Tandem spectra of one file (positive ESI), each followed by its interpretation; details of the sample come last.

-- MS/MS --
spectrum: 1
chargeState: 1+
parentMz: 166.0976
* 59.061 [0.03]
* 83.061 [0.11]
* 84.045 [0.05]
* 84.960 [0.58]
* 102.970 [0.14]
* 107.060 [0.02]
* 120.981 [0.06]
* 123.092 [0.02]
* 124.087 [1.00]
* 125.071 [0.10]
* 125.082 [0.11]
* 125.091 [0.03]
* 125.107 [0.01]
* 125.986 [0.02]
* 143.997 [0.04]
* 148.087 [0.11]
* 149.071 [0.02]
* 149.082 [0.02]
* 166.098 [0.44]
Ion formula probably C8H12N3O+. (p = 0.68). Eluted at 8.1 min.
Candidates for C8H11N3O [M+H]+, with the chance of each: 0.04 N-(4,6-dimethylpyrimidin-2-yl)acetamide, CC(=O)Nc1nc(C)cc(C)n1; 0.03 1-(4,6-dimethyl-1,3,5-triazin-2-yl)propan-2-one, CC(=O)Cc1nc(C)nc(C)n1; 0.03 N-(2,6-dimethylpyrimidin-4-yl)acetamide, CC(=O)Nc1cc(C)nc(C)n1 (in silico); 0.90 not listed
Peaks: 83.061: C4H7N2+; 84.045: C4H6NO+; 124.087: C6H10N3+; 125.071: C6H9N2O+; 148.087: C8H10N3+; 166.098: C8H12N3O+ precursor

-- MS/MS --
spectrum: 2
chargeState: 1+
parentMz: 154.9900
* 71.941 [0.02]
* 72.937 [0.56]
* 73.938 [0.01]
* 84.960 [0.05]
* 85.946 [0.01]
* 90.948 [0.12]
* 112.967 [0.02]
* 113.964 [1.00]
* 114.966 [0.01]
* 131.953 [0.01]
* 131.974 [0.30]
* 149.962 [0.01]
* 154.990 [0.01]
Reads as inorganic or metal-containing ion. (p = 0.80). Eluted at 8.3 min.

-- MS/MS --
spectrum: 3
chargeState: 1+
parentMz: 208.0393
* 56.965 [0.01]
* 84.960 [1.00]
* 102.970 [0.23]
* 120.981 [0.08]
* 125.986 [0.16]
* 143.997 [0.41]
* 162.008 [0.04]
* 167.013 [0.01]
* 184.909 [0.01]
Likely calcium adduct ion: CaC7H10N3O2+. (p = 0.80). Eluted at 8.4 min.

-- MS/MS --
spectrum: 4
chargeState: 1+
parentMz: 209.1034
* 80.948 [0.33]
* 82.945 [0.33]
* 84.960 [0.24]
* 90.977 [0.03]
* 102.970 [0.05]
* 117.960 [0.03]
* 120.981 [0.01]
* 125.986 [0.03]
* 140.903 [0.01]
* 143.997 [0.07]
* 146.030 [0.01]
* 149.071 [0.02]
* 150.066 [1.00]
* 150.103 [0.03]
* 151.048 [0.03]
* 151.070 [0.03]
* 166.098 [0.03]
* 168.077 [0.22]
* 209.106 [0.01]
Ion formula probably C9H13N4O2+. This scan alone may not settle the call. (p = 0.75). Eluted at 8.1 min.
Peaks: 150.066: C7H8N3O+; 168.077: C7H10N3O2+; 209.106: C9H13N4O2+ precursor

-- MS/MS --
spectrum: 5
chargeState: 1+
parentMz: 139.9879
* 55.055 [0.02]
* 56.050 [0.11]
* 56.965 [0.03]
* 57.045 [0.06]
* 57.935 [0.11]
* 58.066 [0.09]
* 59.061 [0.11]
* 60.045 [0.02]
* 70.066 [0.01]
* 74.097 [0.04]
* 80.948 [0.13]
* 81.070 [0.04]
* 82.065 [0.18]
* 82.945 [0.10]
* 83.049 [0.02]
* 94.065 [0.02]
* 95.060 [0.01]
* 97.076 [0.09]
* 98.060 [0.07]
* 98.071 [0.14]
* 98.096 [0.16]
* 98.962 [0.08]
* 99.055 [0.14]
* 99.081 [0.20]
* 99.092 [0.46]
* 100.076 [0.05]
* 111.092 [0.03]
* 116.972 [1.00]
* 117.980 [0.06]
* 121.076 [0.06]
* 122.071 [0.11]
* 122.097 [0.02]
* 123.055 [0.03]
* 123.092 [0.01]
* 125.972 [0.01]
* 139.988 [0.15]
Unassigned. Eluted at 8.0 min.

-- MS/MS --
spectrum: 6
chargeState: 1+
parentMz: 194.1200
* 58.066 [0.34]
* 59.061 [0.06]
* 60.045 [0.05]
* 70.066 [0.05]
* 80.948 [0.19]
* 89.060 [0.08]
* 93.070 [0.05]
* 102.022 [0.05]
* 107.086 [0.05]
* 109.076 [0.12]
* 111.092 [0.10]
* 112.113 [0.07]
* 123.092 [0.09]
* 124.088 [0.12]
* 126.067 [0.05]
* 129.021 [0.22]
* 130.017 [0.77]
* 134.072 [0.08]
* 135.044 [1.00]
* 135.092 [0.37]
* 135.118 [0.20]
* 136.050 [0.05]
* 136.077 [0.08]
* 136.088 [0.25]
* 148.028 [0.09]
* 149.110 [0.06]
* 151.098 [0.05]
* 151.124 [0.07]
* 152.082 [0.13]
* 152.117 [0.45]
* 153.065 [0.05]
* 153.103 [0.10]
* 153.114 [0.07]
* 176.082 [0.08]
Small ions: 112.113 C7H14N+, 89.060 C4H9O2+, 60.045 C2H6NO+, 58.066 C3H8N+. Eluted at 8.0 min.

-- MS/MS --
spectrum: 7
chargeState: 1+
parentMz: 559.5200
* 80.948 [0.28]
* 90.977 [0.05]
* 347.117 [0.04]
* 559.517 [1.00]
Reads as inorganic or metal-containing ion. This scan alone may not settle the call. (p = 0.77). Eluted at 8.1 min.

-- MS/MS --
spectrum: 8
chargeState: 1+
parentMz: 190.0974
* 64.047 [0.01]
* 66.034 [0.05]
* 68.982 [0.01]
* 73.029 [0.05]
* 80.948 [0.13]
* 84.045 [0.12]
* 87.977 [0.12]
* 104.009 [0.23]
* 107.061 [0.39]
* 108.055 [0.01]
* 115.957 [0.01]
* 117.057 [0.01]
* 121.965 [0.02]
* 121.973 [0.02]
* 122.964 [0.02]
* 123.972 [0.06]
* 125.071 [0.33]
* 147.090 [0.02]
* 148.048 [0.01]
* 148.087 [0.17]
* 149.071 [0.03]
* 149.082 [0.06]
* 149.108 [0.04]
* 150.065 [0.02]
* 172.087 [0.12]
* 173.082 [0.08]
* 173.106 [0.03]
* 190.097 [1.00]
Ion formula probably C10H12N3O+. (p = 0.66). Eluted at 8.1 min.
Candidates for C10H11N3O [M+H]+, with the chance of each: 0.11 Cc1cc(C)n2c(=O)cc(C)nc2n1 (in silico); 0.89 not listed
Peaks: 66.034: C4H4N+; 84.045: C4H6NO+; 107.061: C6H7N2+; 125.071: C6H9N2O+; 148.087: C8H10N3+; 149.071: C8H9N2O+; 172.087: C10H10N3+; 190.097: C10H12N3O+ precursor

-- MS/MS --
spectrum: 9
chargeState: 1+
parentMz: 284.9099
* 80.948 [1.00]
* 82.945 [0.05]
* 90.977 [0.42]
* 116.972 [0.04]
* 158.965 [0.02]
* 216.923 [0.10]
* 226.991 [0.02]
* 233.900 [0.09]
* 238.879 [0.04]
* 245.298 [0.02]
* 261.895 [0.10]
Reads as inorganic or metal-containing ion. (p = 0.80). Eluted at 8.1 min.

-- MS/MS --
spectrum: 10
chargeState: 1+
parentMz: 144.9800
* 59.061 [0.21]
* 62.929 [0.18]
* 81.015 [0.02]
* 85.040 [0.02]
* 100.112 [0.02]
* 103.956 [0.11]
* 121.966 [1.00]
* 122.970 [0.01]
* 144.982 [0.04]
Reads as inorganic or metal-containing ion. This scan alone may not settle the call. (p = 0.78). Eluted at 8.2 min.

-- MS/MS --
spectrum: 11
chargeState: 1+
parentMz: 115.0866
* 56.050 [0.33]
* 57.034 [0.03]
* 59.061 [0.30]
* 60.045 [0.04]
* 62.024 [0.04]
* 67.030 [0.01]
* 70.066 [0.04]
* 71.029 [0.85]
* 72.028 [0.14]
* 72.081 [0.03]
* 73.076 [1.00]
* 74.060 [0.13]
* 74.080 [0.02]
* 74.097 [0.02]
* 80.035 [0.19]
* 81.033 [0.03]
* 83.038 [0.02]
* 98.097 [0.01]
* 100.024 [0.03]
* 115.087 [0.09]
Likely formula C5H10N2O ([M+H]+, ion C5H11N2O+). (p = 0.89). Eluted at 8.1 min.
Candidates for C5H10N2O [M+H]+, with the chance of each: 0.10 N-(1-aminopropylidene)acetamide, CCC(N)=NC(C)=O; 0.05 N-ethanimidoyl-N-methylacetamide, CC(=N)N(C)C(C)=O; 0.85 not listed
Peaks: 56.050: C3H6N+; 59.061: C2H7N2+; 73.076: C3H9N2+; 74.060: C3H8NO+; 115.087: C5H11N2O+ precursor

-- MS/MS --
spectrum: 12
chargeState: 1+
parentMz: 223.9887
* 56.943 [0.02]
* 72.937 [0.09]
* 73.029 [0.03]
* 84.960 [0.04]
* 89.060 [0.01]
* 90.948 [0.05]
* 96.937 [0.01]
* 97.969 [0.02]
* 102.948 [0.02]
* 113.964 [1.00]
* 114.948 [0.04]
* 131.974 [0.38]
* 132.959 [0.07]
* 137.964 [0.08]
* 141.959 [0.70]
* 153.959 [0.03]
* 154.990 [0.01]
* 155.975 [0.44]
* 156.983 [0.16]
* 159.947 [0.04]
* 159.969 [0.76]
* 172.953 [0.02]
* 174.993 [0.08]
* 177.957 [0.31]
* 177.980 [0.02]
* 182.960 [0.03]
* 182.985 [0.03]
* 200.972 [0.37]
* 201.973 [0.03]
Reads as inorganic or metal-containing ion. (p = 0.80). Eluted at 8.4 min.

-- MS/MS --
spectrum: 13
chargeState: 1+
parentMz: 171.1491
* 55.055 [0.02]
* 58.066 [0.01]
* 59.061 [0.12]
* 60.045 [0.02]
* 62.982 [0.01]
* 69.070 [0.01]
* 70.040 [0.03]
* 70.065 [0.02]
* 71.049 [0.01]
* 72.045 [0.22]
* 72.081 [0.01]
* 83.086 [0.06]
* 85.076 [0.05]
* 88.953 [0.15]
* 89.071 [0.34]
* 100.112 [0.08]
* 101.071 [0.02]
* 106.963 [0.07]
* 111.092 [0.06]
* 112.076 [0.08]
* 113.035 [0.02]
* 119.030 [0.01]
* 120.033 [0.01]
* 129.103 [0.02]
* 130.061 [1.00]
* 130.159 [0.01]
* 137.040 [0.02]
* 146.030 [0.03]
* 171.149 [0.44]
Likely formula C9H18N2O ([M+H]+, ion C9H19N2O+). Some main peaks are unassigned, so the spectrum may be mixed. Eluted at 8.1 min.

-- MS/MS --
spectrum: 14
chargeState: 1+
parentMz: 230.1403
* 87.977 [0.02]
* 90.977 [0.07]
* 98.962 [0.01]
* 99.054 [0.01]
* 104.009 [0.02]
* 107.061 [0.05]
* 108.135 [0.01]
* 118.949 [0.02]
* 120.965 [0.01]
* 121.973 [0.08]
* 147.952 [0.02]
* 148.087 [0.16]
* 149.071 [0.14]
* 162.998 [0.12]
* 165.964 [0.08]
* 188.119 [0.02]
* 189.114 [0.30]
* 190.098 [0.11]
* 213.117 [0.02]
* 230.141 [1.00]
Ion formula probably C12H16N5+. Eluted at 8.1 min.

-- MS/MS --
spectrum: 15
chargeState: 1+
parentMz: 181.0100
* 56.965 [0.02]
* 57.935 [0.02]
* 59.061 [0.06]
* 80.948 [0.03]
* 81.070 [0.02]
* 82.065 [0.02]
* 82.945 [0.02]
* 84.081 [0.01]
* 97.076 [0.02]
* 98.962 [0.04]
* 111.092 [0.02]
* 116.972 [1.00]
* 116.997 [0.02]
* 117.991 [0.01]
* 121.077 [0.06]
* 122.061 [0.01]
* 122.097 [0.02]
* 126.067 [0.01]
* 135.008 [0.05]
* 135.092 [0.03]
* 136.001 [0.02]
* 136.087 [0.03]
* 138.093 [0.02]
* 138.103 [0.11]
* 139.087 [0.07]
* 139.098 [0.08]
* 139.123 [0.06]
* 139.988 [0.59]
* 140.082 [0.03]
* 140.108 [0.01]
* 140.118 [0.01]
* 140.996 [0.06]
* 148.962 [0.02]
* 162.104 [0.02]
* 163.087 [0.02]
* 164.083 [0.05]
Reads as inorganic or metal-containing ion. This scan alone may not settle the call. (p = 0.78). Eluted at 8.1 min.

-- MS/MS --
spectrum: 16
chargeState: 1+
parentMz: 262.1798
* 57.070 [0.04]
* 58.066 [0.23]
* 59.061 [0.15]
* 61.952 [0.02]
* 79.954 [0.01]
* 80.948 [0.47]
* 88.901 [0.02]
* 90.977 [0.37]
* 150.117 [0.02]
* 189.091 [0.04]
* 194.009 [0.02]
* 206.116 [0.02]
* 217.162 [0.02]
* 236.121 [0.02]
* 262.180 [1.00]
Composition C16H24NO2+; not identified further. This scan alone may not settle the call. Eluted at 8.0 min.

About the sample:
Source given for the study: environmental samples
Mass spectrometer: Q Exactive
Preparation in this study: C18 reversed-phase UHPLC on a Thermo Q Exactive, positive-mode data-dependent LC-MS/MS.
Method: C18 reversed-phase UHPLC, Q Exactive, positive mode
Dataset: EMP 500 Metabolomics
Keywords: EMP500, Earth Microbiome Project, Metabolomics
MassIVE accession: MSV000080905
